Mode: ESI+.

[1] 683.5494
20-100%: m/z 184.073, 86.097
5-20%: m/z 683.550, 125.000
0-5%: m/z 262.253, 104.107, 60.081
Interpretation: Ion C39H76N2O5P+, likely [M+H-H2O]+ of C39H77N2O6P; structure open. Observed at 11.1 min.
Assigned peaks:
86.097 C5H12N+
125.000 C2H6O4P+
184.073 C5H15NO4P+
683.550 C39H76N2O5P+ (precursor)

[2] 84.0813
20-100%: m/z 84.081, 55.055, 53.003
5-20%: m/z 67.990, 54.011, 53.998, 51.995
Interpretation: Best ion formula, uncertain: C5H10N+. Observed at 10.9 min.
Assigned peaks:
55.055 C4H7+ loss of CH3N
84.081 C5H10N+ (precursor)

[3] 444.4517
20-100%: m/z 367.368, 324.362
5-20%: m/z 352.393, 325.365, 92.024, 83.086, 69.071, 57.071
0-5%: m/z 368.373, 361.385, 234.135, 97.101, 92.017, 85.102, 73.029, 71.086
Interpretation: By mass alone: 83.086 C6H11+, 69.071 C5H9+. Observed at 11.7 min.

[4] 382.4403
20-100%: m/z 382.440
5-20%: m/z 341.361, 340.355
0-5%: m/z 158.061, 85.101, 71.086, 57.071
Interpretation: Best ion formula, uncertain: C26H56N+. A better scan would help confirm this. Observed at 11.1 min.

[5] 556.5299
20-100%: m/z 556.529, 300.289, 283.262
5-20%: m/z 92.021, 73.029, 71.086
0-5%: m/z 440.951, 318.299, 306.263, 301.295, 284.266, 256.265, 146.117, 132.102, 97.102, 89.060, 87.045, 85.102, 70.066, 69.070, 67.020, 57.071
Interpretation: Best ion formula, uncertain: C34H70NO4+. Observed at 11.5 min.

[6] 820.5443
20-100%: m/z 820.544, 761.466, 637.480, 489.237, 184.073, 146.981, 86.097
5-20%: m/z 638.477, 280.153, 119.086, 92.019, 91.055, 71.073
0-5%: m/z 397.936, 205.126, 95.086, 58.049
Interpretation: Ion C44H80NNaO9P+, likely [M+Na]+ of C44H80NO9P; structure open. Observed at 11.0 min.
Assigned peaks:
86.097 C5H12N+
91.055 C7H7+
95.086 C7H11+
119.086 C9H11+
146.981 C2H5NaO4P+
280.153 C13H23NNaO4+
820.544 C44H80NNaO9P+ (precursor)

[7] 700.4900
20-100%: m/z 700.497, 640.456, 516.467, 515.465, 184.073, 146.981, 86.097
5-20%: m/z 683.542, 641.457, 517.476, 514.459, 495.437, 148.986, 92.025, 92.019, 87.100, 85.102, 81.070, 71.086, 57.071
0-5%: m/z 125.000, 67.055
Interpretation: Probably PC 28:0, C36H72NO8P, as [M+Na]+. Observed at 10.8 min.
Assigned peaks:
57.071 C4H9+
67.055 C5H7+
71.086 C5H11+
81.070 C6H9+
85.102 C6H13+
86.097 C5H12N+
92.025 C6H4O+•
146.981 C2H5NaO4P+
517.476 C31H66O3P+
700.497 C36H72NNaO8P+ (precursor)

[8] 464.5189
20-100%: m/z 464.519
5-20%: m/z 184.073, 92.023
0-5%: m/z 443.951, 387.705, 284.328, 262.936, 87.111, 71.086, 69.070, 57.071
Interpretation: By mass alone: 71.086 C5H11+, 69.070 C5H9+, 57.071 C4H9+. Observed at 11.0 min.

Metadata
Sample origin: Homo sapiens
Instrument: Q-Exactive MS
Study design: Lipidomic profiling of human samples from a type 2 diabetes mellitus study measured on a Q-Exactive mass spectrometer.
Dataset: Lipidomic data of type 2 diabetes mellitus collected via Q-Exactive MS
Keywords: metabolomics
